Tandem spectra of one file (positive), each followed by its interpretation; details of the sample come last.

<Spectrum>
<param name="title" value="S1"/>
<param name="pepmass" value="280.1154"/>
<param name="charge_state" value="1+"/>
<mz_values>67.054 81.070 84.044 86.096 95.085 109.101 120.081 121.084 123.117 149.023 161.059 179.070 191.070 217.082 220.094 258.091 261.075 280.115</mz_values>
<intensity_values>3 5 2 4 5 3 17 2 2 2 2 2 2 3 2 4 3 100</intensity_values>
<ann>"C5H7+" "C6H9+" "C4H6NO+" "C5H12N+" "C7H11+" "C8H13+" "C8H10N+" "" "C9H15+" "C8H5O3+" "C10H9O2+" "C10H11O3+" "C11H11O3+" "" "C10H15NNaO3+" "" "" "precursor"</ann>
</Spectrum>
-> Tentative composition C12H19NNaO5+. Another ion of the same compound would help confirm this. Estimated probability 0.63. Observed at 2.9 min.

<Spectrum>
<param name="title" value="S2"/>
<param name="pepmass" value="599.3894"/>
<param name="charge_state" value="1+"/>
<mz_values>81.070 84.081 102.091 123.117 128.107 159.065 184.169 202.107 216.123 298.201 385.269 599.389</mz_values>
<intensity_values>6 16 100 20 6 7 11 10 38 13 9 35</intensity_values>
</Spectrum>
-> Formula candidates: C31H55N2O9+ (score 0.65, explains 95%). If C31H55N2O9+: main product ions: 385.269 C20H37N2O5+, 298.201 C16H28NO4+, 216.123 C10H18NO4+, 202.107 C9H16NO4+, 184.169 C11H22NO+, 159.065 C7H11O4+, 128.107 C7H14NO+, 123.117 C9H15+, 102.091 C5H12NO+, 84.081 C5H10N+, 81.070 C6H9+. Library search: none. Observed at 2.9 min.

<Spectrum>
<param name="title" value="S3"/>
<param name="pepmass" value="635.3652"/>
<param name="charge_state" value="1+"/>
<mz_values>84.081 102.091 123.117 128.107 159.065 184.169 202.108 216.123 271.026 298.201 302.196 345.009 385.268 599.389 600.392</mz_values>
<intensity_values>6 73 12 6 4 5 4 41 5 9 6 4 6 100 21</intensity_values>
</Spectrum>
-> Mass differences fit HCl to 599.389. Small ions: 128.107 C7H14NO+, 123.117 C9H15+, 102.091 C5H12NO+, 84.081 C5H10N+. No formula scored well. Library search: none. Observed at 2.9 min.

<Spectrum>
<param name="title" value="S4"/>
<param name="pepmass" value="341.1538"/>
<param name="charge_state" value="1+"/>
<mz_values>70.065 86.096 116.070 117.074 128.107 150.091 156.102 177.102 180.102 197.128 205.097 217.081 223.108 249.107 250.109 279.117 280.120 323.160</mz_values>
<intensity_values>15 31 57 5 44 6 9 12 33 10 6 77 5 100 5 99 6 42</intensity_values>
<ann>"C4H8N+" "C5H12N+" "C5H10NO2+" "" "C7H14NO+" "" "C8H14NO2+" "" "" "" "" "C6H11N5O4+•" "" "C8H14N6NaO2+" "" "C9H16N6NaO3+" "" ""</ann>
</Spectrum>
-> Tentatively COCN(CO)c1nc(NCO)nc(N(COC)COC)n1 or a related isomer (C11H22N6O5, [M+Na]+). Another ion of the same compound would help confirm this. Estimated probability 0.51. Observed at 2.9 min.

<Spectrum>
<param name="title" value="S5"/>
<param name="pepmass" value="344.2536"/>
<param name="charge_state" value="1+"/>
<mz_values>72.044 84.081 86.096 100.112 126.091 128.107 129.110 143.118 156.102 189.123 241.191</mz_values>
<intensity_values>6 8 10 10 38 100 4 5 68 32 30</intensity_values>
<ann>"C3H6NO+" "C5H10N+" "C5H12N+" "C6H14N+" "C7H12NO+" "C7H14NO+" "" "C7H15N2O+" "C8H14NO2+" "C8H17N2O3+" "C13H25N2O2+"</ann>
</Spectrum>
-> Tentative composition C17H34N3O4+. Estimated probability 0.51. Observed at 2.9 min.

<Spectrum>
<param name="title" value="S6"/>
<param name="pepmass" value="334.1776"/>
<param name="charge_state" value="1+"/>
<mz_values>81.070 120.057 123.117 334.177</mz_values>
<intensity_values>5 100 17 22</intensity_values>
<ann>"C6H9+" "C5H11ClN+" "C9H15+" "precursor"</ann>
</Spectrum>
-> C16H29ClNO4+; most likely C16H28ClNO4 as [M+H]+. No structure assigned. Estimated probability 0.77. Observed at 2.9 min.
Structure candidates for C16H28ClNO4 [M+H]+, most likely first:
CC1(C)CC(OC(=O)CCCC(=O)O)CC(C)(C)N1CCCl (in silico): 0.14
not listed: 0.86

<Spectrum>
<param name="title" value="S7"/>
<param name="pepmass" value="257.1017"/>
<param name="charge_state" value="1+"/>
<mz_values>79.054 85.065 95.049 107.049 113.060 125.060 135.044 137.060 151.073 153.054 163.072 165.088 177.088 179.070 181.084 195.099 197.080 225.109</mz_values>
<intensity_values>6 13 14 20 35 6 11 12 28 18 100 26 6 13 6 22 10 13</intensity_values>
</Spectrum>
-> Ion formula C12H17O6+; adduct and structure open. This scan alone may not settle the call. Some main peaks are unassigned, so the spectrum may be mixed. Observed at 2.9 min.

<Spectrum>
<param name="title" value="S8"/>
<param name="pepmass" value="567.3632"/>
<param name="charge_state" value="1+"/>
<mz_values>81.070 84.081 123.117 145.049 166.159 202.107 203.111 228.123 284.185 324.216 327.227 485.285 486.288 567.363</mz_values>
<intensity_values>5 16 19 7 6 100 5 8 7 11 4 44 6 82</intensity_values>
<ann>"C6H9+" "C5H10N+" "C9H15+" "C6H9O4+" "C11H20N+" "C9H16NO4+" "" "C11H18NO4+" "C15H26NO4+" "C18H30NO4+" "C17H31N2O4+" "C24H41N2O8+" "" "precursor"</ann>
</Spectrum>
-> C30H51N2O8+; most likely C30H50N2O8 as [M+H]+. No structure assigned. Estimated probability 0.89. Observed at 3.0 min.

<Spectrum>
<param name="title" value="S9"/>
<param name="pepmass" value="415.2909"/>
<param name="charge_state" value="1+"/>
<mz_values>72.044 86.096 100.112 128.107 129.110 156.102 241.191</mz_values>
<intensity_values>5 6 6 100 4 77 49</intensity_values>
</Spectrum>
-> Small ions: 156.102 C8H14NO2+, 128.107 C7H14NO+, 100.112 C6H14N+, 86.096 C5H12N+. Formula candidates: C20H39N4O5+ (score 0.23, explains 81%). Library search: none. Observed at 3.0 min.

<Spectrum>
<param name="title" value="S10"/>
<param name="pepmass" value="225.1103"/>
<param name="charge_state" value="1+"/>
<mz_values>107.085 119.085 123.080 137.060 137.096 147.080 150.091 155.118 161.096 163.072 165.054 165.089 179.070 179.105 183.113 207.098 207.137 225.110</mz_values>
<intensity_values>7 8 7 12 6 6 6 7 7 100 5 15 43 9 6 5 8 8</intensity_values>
<ann>"C8H11+" "C9H11+" "C8H11O+" "C8H9O2+" "C9H13O+" "C10H11O+" "" "" "" "C8H12NaO2+" "" "C8H14NaO2+" "" "" "" "C10H16NaO3+" "" "precursor"</ann>
</Spectrum>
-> Tentative composition C10H18NaO4+. The call may need more than this one scan. Estimated probability 0.72. Observed at 3.0 min.

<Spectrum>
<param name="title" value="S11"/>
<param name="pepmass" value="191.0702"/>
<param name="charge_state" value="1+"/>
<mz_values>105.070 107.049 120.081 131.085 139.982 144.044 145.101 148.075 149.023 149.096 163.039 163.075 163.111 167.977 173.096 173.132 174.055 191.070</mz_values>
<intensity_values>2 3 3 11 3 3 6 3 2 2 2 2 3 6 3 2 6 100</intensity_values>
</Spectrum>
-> Mass differences fit CO to 163.075, C2H4 to 163.039, C3H6 to 149.023, C3H2O3 to 105.070. Small ions: 131.085 C10H11+, 107.049 C7H7O+, 105.070 C8H9+. No formula scored well. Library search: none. Observed at 3.0 min.

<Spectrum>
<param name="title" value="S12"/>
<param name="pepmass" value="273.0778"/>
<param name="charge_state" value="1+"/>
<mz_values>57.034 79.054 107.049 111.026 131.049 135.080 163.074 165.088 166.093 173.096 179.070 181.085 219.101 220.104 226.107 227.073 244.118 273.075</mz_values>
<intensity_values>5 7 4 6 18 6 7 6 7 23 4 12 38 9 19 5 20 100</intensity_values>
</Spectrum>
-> Mass differences fit CH2O2 to 227.073, C6H10O5 to 111.026. Small ions: 135.080 C9H11O+, 107.049 C7H7O+, 79.054 C6H7+, 57.034 C3H5O+. No formula scored well. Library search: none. Observed at 3.0 min.

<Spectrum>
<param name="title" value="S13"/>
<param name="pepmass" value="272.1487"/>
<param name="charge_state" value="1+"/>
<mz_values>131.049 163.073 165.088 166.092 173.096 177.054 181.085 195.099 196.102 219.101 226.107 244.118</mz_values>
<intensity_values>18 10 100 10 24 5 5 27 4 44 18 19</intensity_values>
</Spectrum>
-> C13H22NO5+; most likely C13H18O5 as [M+NH4]+. No structure assigned. Some main peaks are unassigned, so the spectrum may be mixed. Observed at 3.0 min.

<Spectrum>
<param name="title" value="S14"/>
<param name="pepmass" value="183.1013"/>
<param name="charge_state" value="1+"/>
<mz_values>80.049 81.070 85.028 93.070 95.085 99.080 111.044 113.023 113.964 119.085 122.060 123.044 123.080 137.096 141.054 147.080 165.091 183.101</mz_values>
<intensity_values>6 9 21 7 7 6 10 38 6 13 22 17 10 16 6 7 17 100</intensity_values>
<ann>"" "C6H9+" "C4H5O2+" "C7H9+" "C7H11+" "C6H11O+" "C6H7O2+" "C5H5O3+" "" "C9H11+" "" "C7H7O2+" "C8H11O+" "C9H13O+" "C7H9O3+" "C10H11O+" "C10H13O2+" "precursor"</ann>
</Spectrum>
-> C10H15O3+; most likely C10H14O3 as [M+H]+. No structure assigned. Estimated probability 0.74. Observed at 3.0 min.

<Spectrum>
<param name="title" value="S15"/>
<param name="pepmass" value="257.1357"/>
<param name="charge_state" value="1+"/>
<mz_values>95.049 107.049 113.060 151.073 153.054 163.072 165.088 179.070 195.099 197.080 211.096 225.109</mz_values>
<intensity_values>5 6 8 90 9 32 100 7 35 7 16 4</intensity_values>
<ann>"" "" "" "" "" "C6H7N6+" "C6H9N6+" "" "C7H11N6O+" "" "" "C8H13N6O2+"</ann>
</Spectrum>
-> Tentative composition C9H17N6O3+. Estimated probability 0.64. Observed at 3.0 min.
Structure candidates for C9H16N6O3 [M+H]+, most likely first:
COCNc1nc(NCC=O)nc(NCOC)n1: 0.11
N-[4,6-bis(methoxymethylamino)-1,3,5-triazin-2-yl]acetamide, COCNc1nc(NCOC)nc(NC(C)=O)n1: 0.05
not listed: 0.84

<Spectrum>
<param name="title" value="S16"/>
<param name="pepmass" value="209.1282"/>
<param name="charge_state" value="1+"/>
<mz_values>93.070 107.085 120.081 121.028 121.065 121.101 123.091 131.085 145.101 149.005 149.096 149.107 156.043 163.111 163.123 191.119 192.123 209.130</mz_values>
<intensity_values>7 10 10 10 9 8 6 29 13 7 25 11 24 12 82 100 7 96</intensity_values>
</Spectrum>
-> Mass differences fit CH2O2 to 163.123, C2H4O2 to 149.107. Small ions: 163.123 C10H15N2+, 163.111 C11H15O+, 149.107 C9H13N2+, 149.096 C10H13O+, 145.101 C11H13+, 131.085 C10H11+, 123.091 C7H11N2+, 121.101 C9H13+, 121.065 C8H9O+, 120.081 C8H10N+, 107.085 C8H11+, 93.070 C7H9+. No formula scored well. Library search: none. Observed at 3.0 min.

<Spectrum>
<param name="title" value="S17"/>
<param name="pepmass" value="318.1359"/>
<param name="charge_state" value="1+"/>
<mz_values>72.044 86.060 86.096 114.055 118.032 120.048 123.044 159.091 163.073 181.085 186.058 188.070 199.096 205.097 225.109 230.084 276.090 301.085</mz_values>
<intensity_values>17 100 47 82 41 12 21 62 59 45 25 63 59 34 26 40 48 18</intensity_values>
<ann>"C3H6NO+" "C4H8NO+" "C5H12N+" "C5H8NO2+" "C4H8NOS+" "C4H10NOS+" "C7H7O2+" "" "" "C10H13O3+" "C8H12NO2S+" "C11H10NO2+" "C10H15O4+" "" "" "C10H16NO3S+" "C11H18NO5S+" ""</ann>
</Spectrum>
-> C14H24NO5S+; most likely C14H23NO5S as [M+H]+. No structure assigned. This scan alone may not settle the call. Estimated probability 0.74. Observed at 3.1 min.

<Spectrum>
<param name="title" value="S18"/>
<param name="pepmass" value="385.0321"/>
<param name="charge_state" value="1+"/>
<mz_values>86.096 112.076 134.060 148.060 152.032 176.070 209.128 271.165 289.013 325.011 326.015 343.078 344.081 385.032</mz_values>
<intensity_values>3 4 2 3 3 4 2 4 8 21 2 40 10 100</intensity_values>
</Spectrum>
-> Tentative composition C14H16Cl2N2NaO5+. Another ion of the same compound would help confirm this. Observed at 3.1 min.

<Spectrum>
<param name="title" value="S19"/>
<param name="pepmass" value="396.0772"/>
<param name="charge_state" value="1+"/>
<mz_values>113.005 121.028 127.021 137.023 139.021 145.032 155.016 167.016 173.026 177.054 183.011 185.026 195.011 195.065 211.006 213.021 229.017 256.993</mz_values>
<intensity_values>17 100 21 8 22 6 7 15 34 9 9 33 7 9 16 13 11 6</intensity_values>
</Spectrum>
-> Probably not a sample metabolite as such: calcium adduct ion, CaC16H22NO6S+. Estimated probability 0.54. Observed at 3.1 min.

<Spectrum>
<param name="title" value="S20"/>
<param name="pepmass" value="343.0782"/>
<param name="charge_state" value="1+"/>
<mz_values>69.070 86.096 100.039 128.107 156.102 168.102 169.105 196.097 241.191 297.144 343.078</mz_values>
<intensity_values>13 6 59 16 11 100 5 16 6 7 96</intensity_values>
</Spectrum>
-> Tentative composition C16H16NaO7+. Another ion of the same compound would help confirm this. Some main peaks are unassigned, so the spectrum may be mixed. Observed at 3.1 min.

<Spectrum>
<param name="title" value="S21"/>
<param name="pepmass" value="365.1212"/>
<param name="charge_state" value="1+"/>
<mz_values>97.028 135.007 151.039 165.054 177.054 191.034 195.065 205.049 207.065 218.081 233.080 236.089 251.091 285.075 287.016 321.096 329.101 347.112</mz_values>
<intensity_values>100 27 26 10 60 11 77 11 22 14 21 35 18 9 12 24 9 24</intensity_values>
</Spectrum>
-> Mass differences fit C5H8O4 to 233.080. Small ions: 97.028 C5H5O2+. Formula candidates: C16H22NaO8+ (score 0.23, explains 81%); C17H18N4NaO4+ (score 0.11, explains 96%). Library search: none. Observed at 3.1 min.

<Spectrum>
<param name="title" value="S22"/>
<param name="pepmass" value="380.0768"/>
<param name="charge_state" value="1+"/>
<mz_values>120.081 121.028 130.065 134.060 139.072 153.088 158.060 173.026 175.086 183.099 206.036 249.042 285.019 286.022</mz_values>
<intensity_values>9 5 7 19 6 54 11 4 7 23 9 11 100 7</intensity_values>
<ann>"C8H10N+" "C7H5O2+" "C9H8N+" "C8H8NO+" "" "" "C10H8NO+" "" "C10H11N2O+" "" "C11H9ClNO+" "C12H10ClN2O2+" "C12H11Cl2N2O2+" ""</ann>
</Spectrum>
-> C14H20Cl2N3O5+; most likely C14H16Cl2N2O5 as [M+NH4]+. No structure assigned. Estimated probability 0.75. Observed at 3.1 min.
Structure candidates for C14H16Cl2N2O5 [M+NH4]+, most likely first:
CC(=O)OCC(NC(=O)C(Cl)Cl)C(O)c1ccc(C(N)=O)cc1 (in silico): 0.13
CC(=O)OCC(NC(=O)C(Cl)Cl)C(O)c1ccc(NC=O)cc1 (in silico): 0.03
not listed: 0.84

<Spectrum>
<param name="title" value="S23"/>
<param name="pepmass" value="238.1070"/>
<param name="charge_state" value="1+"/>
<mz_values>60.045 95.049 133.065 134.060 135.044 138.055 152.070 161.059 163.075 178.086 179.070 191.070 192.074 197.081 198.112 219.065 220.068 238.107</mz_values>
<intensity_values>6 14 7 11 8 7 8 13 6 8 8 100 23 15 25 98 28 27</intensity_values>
<ann>"C2H6NO+" "C6H7O+" "C9H9O+" "C8H8NO+" "C8H7O2+" "C7H8NO2+" "C8H10NO2+" "C10H9O2+" "C10H11O2+" "C10H12NO2+" "C10H11O3+" "C11H11O3+" "" "C10H13O4+" "" "" "" "precursor"</ann>
</Spectrum>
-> C12H16NO4+; most likely C12H15NO4 as [M+H]+. No structure assigned. Estimated probability 0.82. Observed at 3.1 min.

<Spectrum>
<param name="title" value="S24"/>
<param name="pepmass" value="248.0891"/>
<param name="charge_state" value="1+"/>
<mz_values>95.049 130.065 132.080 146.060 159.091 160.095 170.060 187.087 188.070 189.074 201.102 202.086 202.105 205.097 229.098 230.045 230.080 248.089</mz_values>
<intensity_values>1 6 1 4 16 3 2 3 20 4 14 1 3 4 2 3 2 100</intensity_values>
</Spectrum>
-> Ion formula C11H15NNaO4+; adduct and structure open. Another ion of the same compound would help confirm this. Observed at 3.1 min.

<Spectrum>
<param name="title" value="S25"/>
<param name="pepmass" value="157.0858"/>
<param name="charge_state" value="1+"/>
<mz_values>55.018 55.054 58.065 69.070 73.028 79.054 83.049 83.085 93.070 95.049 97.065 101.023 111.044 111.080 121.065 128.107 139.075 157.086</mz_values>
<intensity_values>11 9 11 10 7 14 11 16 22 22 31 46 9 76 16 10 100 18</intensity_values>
<ann>"C3H3O+" "C4H7+" "" "C5H9+" "C3H5O2+" "C6H7+" "C5H7O+" "C6H11+" "C7H9+" "C6H7O+" "C6H9O+" "C4H5O3+" "C6H7O2+" "C7H11O+" "C8H9O+" "" "C8H11O2+" "precursor"</ann>
</Spectrum>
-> C8H13O3+; most likely C8H12O3 as [M+H]+. No structure assigned. Estimated probability 0.87. Observed at 3.1 min.

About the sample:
Organism: Alternaria
MS platform: Q Exactive
Sample: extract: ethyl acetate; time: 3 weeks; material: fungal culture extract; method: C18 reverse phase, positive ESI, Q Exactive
Study: Chemical and Genetic Fungal Diversity
Repository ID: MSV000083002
